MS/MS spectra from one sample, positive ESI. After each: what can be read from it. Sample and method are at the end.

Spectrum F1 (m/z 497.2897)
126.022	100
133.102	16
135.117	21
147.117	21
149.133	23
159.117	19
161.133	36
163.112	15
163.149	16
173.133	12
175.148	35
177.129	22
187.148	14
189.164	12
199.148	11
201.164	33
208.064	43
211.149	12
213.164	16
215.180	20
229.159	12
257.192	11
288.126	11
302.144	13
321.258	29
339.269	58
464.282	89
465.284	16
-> Losses from the precursor: C6H8O6 to 321.258. By mass alone: 173.133 C13H17+, 163.149 C12H19+, 163.112 C11H15O+, 161.133 C12H17+, 159.117 C12H15+, 149.133 C11H17+, 147.117 C11H15+, 135.117 C10H15+, 133.102 C10H13+. Eluted at 4.8 min.

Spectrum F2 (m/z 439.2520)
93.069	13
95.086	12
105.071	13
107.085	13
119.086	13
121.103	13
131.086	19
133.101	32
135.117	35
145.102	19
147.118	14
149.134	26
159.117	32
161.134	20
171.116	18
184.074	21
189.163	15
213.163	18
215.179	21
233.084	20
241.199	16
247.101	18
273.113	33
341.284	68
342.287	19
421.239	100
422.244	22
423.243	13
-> The ion is C24H39O5S+. Eluted at 4.9 min.
Fragment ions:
- 93.069 = C7H9+
- 95.086 = C7H11+
- 105.071 = C8H9+
- 107.085 = C8H11+
- 119.086 = C9H11+
- 131.086 = C10H11+
- 133.101 = C10H13+
- 135.117 = C10H15+
- 145.102 = C11H13+
- 147.118 = C11H15+
- 159.117 = C12H15+
- 161.134 = C12H17+
- 184.074 = C9H12O4+•
- 189.163 = C14H21+
- 215.179 = C16H23+
- 233.084 = C10H17O4S+
- 241.199 = C15H29S+
- 247.101 = C11H19O4S+
- 341.284 = C24H37O+ (loss of H2O4S)

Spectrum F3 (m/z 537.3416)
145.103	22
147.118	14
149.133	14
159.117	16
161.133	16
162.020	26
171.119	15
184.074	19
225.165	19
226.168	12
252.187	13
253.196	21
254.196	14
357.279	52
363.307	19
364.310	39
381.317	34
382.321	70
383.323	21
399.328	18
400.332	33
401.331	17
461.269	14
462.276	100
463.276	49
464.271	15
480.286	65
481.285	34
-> Ion formula probably C30H49O8+. Eluted at 5.1 min.

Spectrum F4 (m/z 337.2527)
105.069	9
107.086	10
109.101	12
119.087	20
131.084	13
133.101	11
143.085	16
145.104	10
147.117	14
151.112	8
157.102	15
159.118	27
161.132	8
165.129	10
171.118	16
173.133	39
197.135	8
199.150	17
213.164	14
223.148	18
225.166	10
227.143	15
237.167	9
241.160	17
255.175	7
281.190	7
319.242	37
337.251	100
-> Losses from the precursor: H2O to 319.242, C4H8 to 281.190. Tentative formulas, best first: C24H33O+ 0.96. Assuming C24H33O+: assigned ions: 319.242 C24H31+, 281.190 C20H25O+, 255.175 C18H23O+, 241.160 C17H21O+, 227.143 C16H19O+, 223.148 C17H19+, 213.164 C16H21+, 199.150 C15H19+, 173.133 C13H17+, 171.118 C13H15+, 159.118 C12H15+, 157.102 C12H13+, 151.112 C10H15O+, 147.117 C11H15+, 143.085 C11H11+, 119.087 C9H11+, 109.101 C8H13+, 107.086 C8H11+, 105.069 C8H9+. Eluted at 5.9 min.

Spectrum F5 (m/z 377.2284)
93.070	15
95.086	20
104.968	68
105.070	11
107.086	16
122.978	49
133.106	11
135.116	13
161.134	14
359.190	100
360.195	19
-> Ion formula probably C20H34NaO5+. A better scan would help confirm this. Eluted at 5.3 min.

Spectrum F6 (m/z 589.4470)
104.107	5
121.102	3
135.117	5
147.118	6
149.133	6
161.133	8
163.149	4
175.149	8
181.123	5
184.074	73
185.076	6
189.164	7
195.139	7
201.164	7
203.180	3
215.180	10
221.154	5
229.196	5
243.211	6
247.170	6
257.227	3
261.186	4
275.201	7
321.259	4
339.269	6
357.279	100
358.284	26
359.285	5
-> By mass alone: 161.133 C12H17+, 149.133 C11H17+, 147.118 C11H15+, 135.117 C10H15+. Eluted at 5.8 min.

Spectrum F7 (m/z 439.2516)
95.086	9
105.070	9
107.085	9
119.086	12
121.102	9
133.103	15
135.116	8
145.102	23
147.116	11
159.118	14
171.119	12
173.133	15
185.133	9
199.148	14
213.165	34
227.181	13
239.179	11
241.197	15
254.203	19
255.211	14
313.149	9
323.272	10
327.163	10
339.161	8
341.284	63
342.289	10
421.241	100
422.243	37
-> Ion C24H39O5S+, likely [M+H-2H2O]+ of C24H42O7S; structure open. Eluted at 5.4 min.
Fragment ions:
- 95.086 = C7H11+
- 105.070 = C8H9+
- 119.086 = C9H11+
- 121.102 = C9H13+
- 135.116 = C10H15+
- 145.102 = C11H13+
- 159.118 = C12H15+
- 173.133 = C13H17+
- 185.133 = C14H17+
- 199.148 = C15H19+
- 213.165 = C16H21+
- 227.181 = C17H23+
- 239.179 = C18H23+
- 254.203 = C19H26+•
- 255.211 = C19H27+
- 313.149 = C16H25O4S+
- 327.163 = C17H27O4S+
- 341.284 = C24H37O+ (loss of H2O4S)
- 421.241 = C24H37O4S+ (loss of H2O)
Candidates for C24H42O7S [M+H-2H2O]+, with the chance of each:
- Petromyzonol sulfate, CC(CCCOS(=O)(=O)O)C1CCC2C3C(O)CC4CC(O)CCC4(C)C3CC(O)C12C, p=47%
- CC(CCCO)C1CCC2C3C(O)CC4CC(OS(=O)(=O)O)CCC4(C)C3CC(O)C12C (in silico), p=3%
- something else, p=50%

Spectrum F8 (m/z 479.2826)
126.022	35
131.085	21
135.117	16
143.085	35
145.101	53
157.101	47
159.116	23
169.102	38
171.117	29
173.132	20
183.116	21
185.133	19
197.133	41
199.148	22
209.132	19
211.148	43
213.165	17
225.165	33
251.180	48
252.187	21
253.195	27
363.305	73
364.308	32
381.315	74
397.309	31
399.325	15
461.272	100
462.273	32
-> Ion C27H43O5S+, likely [M+H-2H2O]+ of C27H46O7S; structure open. Eluted at 5.1 min.
Fragment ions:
- 131.085 = C10H11+
- 135.117 = C10H15+
- 143.085 = C11H11+
- 145.101 = C11H13+
- 157.101 = C12H13+
- 169.102 = C13H13+
- 171.117 = C13H15+
- 185.133 = C14H17+
- 197.133 = C15H17+
- 199.148 = C15H19+
- 209.132 = C16H17+
- 211.148 = C16H19+
- 213.165 = C16H21+
- 225.165 = C17H21+
- 251.180 = C19H23+
- 252.187 = C19H24+•
- 253.195 = C19H25+
- 381.315 = C27H41O+ (loss of H2O4S)
- 397.309 = C27H41O2+ (loss of H2O3S)
- 461.272 = C27H41O4S+ (loss of H2O)

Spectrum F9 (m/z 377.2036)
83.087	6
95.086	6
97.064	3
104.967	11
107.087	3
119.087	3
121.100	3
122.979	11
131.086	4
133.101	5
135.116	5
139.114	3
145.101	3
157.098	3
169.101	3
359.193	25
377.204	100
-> Losses from the precursor: H2O to 359.193. By mass alone: 169.101 C13H13+, 157.098 C7H13N2O2+, 145.101 C11H13+, 135.116 C10H15+, 133.101 C10H13+, 131.086 C10H11+, 95.086 C7H11+. Eluted at 5.3 min.

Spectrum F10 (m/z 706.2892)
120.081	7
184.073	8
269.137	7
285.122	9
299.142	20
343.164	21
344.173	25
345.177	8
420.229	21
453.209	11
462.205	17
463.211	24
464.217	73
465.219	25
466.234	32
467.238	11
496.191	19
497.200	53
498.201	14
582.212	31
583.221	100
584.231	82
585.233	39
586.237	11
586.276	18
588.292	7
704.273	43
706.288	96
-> Ion formula probably C36H44N5O8S+. Eluted at 4.5 min.
Fragment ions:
- 120.081 = C8H10N+
- 269.137 = C18H21S+
- 285.122 = C8H21N4O5S+
- 582.212 = C34H32NO8+
- 586.276 = C34H40N3O4S+
- 588.292 = C34H42N3O4S+
- 706.288 = precursor
Candidates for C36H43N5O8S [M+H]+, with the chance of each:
- C=CC1=C(C)C(Cc2[nH]c(C=c3[nH]c(=CC4=NC(=O)C(C)=C4C(C)SCC(N)C(=O)O)c(C)c3CCC(=O)O)c(CCC(=O)O)c2C)NC1=O, p=12%
- C=CC1=C(C)C(CC2=NC(=Cc3[nH]c(CC4NC(=O)C(C)=C4C=CSCC(N)C(=O)O)c(C)c3CCC(=O)O)C(CCC(=O)O)=C2C)NC1=O (in silico), p=3%
- something else, p=85%

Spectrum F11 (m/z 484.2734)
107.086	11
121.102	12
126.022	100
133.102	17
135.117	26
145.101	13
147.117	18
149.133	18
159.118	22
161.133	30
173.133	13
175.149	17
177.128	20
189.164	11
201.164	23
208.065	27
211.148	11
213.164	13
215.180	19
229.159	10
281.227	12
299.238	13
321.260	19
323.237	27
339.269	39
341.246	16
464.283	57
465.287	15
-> Ion formula probably C25H42NO6S+. Eluted at 4.8 min.
Fragment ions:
- 107.086 = C8H11+
- 121.102 = C9H13+
- 126.022 = C2H8NO3S+
- 133.102 = C10H13+
- 135.117 = C10H15+
- 145.101 = C11H13+
- 147.117 = C11H15+
- 149.133 = C11H17+
- 159.118 = C12H15+
- 161.133 = C12H17+
- 173.133 = C13H17+
- 175.149 = C13H19+
- 177.128 = C12H17O+
- 189.164 = C14H21+
- 201.164 = C15H21+
- 208.065 = C7H14NO4S+
- 211.148 = C16H19+
- 213.164 = C16H21+
- 215.180 = C16H23+
- 229.159 = C16H21O+
- 281.227 = C21H29+
- 299.238 = C21H31O+
- 321.260 = C24H33+
- 323.237 = C23H31O+
- 339.269 = C24H35O+
Candidates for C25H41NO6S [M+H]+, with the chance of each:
- CC(CC(=O)NCCS(=O)(=O)O)C1CCC2C3C(O)CC4CC(=O)CCC4(C)C3CCC12C (in silico), p=7%
- CC12CCC3C(C(O)CC4CC(=O)CCC43C)C1CCC2CCCC(=O)NCCS(=O)(=O)O, p=6%
- something else, p=87%

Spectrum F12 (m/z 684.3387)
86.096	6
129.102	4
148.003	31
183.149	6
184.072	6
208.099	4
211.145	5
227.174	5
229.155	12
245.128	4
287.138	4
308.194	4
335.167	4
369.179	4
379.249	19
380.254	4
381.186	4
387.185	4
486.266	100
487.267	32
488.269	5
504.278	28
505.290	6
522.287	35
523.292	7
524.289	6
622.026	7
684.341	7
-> Ion formula probably C37H50NO11+. Eluted at 4.6 min.
Fragment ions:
- 86.096 = C5H12N+
- 379.249 = C22H35O5+
- 486.266 = C31H36NO4+
- 504.278 = C31H38NO5+
- 522.287 = C31H40NO6+
- 684.341 = precursor

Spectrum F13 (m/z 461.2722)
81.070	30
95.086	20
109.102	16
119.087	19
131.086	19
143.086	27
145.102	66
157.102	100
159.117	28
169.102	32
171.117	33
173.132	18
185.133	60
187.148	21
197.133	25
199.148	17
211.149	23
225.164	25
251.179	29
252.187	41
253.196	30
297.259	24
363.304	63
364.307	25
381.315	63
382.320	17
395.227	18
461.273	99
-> Ion formula probably C27H41O4S+. This ion alone may not settle the call. Eluted at 5.1 min.
Fragment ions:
- 81.070 = C6H9+
- 95.086 = C7H11+
- 109.102 = C8H13+
- 119.087 = C9H11+
- 131.086 = C10H11+
- 143.086 = C11H11+
- 145.102 = C11H13+
- 157.102 = C12H13+
- 159.117 = C12H15+
- 169.102 = C13H13+
- 171.117 = C13H15+
- 173.132 = C13H17+
- 185.133 = C14H17+
- 187.148 = C14H19+
- 197.133 = C15H17+
- 199.148 = C15H19+
- 211.149 = C16H19+
- 225.164 = C17H21+
- 251.179 = C19H23+
- 252.187 = C19H24+•
- 253.196 = C19H25+
- 297.259 = C22H33+
- 363.304 = C27H39+ (loss of H2O4S)
- 381.315 = C27H41O+ (loss of SO3)
- 395.227 = C22H35O4S+ (loss of C5H6)
- 461.273 = precursor

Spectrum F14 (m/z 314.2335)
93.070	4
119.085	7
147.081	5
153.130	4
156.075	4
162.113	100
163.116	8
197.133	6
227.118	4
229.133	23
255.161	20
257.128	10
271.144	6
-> Ion formula probably C17H32NO4+. Eluted at 5.0 min.
Fragment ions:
- 93.070 = C7H9+
- 119.085 = C9H11+
- 147.081 = C10H11O+
- 162.113 = C7H16NO3+
- 197.133 = C15H17+
- 255.161 = C14H23O4+ (loss of C3H9N)

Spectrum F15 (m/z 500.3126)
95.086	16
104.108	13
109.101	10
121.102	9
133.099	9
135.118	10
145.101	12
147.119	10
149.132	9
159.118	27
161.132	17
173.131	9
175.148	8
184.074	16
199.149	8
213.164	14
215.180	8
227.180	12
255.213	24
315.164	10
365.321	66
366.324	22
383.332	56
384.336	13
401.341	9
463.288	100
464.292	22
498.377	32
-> By mass alone: 161.132 C12H17+, 159.118 C12H15+, 135.118 C10H15+, 121.102 C9H13+, 109.101 C8H13+, 95.086 C7H11+. Eluted at 6.2 min.

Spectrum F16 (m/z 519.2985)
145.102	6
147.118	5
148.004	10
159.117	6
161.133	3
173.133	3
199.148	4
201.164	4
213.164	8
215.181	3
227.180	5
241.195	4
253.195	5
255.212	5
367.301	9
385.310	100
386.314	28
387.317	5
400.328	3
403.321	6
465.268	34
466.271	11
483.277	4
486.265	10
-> The ion is C26H47O8S+. Eluted at 5.4 min.

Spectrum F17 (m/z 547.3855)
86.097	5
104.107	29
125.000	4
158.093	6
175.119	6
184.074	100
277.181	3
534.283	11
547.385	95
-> By mass alone: 158.093 C6H12N3O2+, 104.107 C5H14NO+. Eluted at 4.7 min.

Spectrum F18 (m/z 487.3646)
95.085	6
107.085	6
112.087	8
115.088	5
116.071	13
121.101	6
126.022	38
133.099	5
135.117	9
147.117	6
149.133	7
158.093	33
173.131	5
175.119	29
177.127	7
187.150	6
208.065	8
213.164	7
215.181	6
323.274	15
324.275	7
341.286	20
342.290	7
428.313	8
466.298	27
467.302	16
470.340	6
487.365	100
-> Ion C28H47N4O3+, likely [M+H]+ of C28H46N4O3; structure open. A better scan would help confirm this. Eluted at 6.0 min.
Fragment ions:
- 95.085 = C7H11+
- 107.085 = C8H11+
- 112.087 = C5H10N3+
- 115.088 = C5H11N2O+
- 116.071 = C5H10NO2+
- 121.101 = C9H13+
- 135.117 = C10H15+
- 147.117 = C11H15+
- 149.133 = C11H17+
- 158.093 = C6H12N3O2+
- 175.119 = C6H15N4O2+
- 177.127 = C12H17O+
- 187.150 = C14H19+
- 208.065 = C13H8N2O+•
- 213.164 = C16H21+
- 215.181 = C16H23+
- 323.274 = C24H35+
- 341.286 = C24H37O+
- 470.340 = C28H44N3O3+ (loss of NH3)
- 487.365 = precursor

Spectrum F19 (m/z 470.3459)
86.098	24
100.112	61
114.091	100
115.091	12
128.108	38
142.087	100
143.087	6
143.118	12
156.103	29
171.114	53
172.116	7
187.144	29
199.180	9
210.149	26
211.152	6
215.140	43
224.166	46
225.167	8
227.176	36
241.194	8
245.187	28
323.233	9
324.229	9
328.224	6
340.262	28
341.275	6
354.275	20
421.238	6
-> By mass alone: 156.103 C8H14NO2+, 142.087 C7H12NO2+, 128.108 C7H14NO+, 100.112 C6H14N+. Eluted at 5.4 min.

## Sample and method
Source: Kyphosus
MS platform: maXis
This injection: material: gut digesta; gut section: midgut; extract: 50% MeOH/H2O; method: polar C18, ESI positive, DDA, maXis HD
Project: Fishgut Samples from Kona June 2019
Keywords: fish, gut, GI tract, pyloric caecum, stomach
